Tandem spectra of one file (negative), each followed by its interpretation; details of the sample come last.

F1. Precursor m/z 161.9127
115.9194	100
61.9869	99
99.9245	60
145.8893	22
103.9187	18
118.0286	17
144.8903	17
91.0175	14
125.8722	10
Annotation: Likely inorganic or metal-containing ion. The spectrum may be mixed. Retention time: 6 s. CE 60.

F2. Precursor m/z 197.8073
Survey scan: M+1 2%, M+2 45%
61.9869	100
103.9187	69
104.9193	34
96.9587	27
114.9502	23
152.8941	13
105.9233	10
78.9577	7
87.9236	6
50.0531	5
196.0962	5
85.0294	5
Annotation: Likely inorganic or metal-containing ion. Retention time: 6 s. CE 60.

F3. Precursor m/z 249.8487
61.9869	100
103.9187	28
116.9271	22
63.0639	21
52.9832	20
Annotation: Likely inorganic or metal-containing ion. Retention time: 8 s. CE 60.

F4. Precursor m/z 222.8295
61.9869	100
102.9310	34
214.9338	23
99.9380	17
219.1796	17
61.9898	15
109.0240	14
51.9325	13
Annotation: Likely inorganic or metal-containing ion. Retention time: 8 s. CE 60.

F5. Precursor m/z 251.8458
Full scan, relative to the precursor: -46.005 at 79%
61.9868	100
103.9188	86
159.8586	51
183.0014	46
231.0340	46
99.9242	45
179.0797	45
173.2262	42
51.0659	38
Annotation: Likely inorganic or metal-containing ion. This scan alone may not settle the call. Retention time: 10 s. CE 60.

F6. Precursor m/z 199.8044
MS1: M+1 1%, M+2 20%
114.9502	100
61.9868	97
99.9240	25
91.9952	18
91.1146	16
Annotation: Likely inorganic or metal-containing ion. This scan alone may not settle the call. Retention time: 10 s. CE 60.

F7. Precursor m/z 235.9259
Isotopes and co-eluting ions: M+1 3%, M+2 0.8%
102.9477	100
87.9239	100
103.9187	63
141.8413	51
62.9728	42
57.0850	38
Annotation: Likely inorganic or metal-containing ion. Retention time: 10 s. CE 60.

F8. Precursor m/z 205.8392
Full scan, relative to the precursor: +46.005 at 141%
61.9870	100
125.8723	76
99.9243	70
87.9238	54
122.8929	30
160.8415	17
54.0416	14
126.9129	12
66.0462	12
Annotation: Likely inorganic or metal-containing ion. Retention time: 12 s. CE 60.

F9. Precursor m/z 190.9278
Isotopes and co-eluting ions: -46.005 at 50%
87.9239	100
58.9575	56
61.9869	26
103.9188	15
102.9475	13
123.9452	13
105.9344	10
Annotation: Likely inorganic or metal-containing ion. Retention time: 12 s. CE 60.

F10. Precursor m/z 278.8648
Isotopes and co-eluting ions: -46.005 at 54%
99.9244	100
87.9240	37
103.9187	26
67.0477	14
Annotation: Likely inorganic or metal-containing ion. Retention time: 14 s. CE 60.

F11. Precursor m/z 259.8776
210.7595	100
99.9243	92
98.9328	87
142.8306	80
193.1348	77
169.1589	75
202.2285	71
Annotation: Likely inorganic or metal-containing ion. This scan alone may not settle the call. Retention time: 14 s. CE 60.

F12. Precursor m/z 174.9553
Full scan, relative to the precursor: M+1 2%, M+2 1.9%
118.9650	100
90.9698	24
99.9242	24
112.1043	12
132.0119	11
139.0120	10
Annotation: Likely inorganic or metal-containing ion. Retention time: 17 s. CE 60.

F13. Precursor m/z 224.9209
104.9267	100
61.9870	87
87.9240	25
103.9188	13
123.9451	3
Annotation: Likely inorganic or metal-containing ion. The spectrum may be mixed. Retention time: 17 s. CE 60.

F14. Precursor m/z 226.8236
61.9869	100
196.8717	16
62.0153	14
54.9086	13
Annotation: Likely inorganic or metal-containing ion. Retention time: 17 s. CE 60.

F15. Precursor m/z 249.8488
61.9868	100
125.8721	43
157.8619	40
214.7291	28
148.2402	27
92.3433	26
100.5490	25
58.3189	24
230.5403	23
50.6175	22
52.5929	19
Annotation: Likely inorganic or metal-containing ion. Retention time: 21 s. CE 60.

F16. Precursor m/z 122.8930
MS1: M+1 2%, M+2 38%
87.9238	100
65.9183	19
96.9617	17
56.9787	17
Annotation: Likely inorganic or metal-containing ion. Retention time: 27 s. CE 60.

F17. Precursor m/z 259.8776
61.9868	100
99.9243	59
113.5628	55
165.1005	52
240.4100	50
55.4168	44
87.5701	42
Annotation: Likely inorganic or metal-containing ion. This scan alone may not settle the call. Retention time: 27 s. CE 60.

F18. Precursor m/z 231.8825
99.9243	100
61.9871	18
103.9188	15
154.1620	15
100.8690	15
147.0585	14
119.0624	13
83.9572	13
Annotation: Likely inorganic or metal-containing ion. This scan alone may not settle the call. Retention time: 30 s. CE 60.

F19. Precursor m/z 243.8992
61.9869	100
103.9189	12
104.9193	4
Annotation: Likely inorganic or metal-containing ion. This scan alone may not settle the call. Retention time: 32 s. CE 60.

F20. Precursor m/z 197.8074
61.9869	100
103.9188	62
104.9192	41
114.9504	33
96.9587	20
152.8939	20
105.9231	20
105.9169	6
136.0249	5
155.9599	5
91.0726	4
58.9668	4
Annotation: Likely inorganic or metal-containing ion. Retention time: 32 s. CE 60.

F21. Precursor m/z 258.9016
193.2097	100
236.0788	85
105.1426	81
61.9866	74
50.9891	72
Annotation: Likely inorganic or metal-containing ion. This scan alone may not settle the call. Retention time: 32 s. CE 60.

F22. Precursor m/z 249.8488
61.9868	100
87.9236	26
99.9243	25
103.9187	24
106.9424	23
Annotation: Likely inorganic or metal-containing ion. This scan alone may not settle the call. Retention time: 34 s. CE 60.

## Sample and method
Sample origin: Rattus norvegicus
Acquired on: Thermo Q Exactive Orbitrap
Time: 2 weeks
Material: feces
Treatment: normal saline (CCl4 model control)
Health: CCl4-induced liver fibrosis
Sample: sample source: normal saline; chromatography: Reversed phase; ACQUITY UPLC HSS T3 (100 x 2.1mm, 1.8um)
Project: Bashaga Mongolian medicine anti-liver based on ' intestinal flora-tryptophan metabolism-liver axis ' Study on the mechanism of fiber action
